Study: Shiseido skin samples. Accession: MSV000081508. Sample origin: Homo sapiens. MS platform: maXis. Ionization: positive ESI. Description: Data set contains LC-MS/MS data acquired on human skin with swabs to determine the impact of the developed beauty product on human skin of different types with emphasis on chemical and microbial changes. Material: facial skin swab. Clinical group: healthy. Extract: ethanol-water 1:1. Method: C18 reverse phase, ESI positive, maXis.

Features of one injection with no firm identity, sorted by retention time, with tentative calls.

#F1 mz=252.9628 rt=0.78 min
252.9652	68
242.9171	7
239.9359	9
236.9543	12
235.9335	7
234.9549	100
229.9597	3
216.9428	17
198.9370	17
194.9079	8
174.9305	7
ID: Reads as inorganic or metal-containing ion.

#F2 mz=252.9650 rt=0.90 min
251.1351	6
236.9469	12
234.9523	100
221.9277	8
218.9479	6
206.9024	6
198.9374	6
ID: Reads as inorganic or metal-containing ion.

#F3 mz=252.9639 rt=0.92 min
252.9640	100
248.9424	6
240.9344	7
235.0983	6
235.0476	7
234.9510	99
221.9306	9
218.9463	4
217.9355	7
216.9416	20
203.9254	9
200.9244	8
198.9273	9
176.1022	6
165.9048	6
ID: Reads as inorganic or metal-containing ion.

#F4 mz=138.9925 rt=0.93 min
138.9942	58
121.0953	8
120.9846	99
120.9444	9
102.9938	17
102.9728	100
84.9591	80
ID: Probably not a sample metabolite as such: calcium adduct ion, CaCH7O5+.

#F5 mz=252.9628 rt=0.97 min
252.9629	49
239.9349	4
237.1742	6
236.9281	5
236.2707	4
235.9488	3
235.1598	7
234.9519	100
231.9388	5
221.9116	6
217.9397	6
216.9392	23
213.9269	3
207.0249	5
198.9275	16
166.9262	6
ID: Reads as inorganic or metal-containing ion.

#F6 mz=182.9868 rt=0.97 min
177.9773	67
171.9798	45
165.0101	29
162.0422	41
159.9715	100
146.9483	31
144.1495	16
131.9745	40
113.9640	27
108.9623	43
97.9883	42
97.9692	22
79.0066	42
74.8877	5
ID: Reads as inorganic or metal-containing ion. A better scan would help confirm this.

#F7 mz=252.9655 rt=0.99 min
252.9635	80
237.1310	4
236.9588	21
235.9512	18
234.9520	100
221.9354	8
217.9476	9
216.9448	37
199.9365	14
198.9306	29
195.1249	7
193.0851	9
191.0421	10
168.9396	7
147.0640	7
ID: Reads as inorganic or metal-containing ion.

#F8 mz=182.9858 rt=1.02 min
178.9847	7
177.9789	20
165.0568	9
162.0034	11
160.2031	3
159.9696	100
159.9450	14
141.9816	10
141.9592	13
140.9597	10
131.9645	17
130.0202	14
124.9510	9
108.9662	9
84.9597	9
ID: Reads as inorganic or metal-containing ion. A better scan would help confirm this.

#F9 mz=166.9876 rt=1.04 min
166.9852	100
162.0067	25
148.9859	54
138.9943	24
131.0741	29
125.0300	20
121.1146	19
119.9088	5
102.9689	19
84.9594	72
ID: Reads as inorganic or metal-containing ion. A better scan would help confirm this.

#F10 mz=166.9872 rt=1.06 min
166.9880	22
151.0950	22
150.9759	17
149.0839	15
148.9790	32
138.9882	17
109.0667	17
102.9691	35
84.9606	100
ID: Reads as inorganic or metal-containing ion.

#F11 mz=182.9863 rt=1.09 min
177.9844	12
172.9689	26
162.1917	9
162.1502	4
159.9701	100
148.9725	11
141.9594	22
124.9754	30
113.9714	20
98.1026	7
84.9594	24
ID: Reads as inorganic or metal-containing ion. A better scan would help confirm this.

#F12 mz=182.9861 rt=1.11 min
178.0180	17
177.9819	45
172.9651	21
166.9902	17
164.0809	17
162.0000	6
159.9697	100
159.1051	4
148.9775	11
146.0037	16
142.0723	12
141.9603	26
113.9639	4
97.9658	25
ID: Reads as inorganic or metal-containing ion.

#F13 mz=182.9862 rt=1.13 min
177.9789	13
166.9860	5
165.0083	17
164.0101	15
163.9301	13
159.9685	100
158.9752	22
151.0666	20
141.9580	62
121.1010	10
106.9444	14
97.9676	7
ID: Reads as inorganic or metal-containing ion.

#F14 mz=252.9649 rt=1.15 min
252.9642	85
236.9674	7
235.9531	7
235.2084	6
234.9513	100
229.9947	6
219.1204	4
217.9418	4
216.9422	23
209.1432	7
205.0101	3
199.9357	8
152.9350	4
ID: Reads as inorganic or metal-containing ion.

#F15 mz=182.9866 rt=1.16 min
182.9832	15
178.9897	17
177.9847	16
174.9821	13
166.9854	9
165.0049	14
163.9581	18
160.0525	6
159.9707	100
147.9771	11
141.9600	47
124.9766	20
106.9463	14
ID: Tentative composition C9H4NaOS+. A better scan would help confirm this. Much of the strong signal is not assigned to this ion.

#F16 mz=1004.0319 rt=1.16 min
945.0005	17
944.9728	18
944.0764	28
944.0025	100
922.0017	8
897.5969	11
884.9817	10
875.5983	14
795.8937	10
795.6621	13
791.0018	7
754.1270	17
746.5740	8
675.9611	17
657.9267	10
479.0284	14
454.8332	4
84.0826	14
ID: Mass differences fit C2H4O2 to 944.0025. By mass alone: 84.0826 C5H10N+.
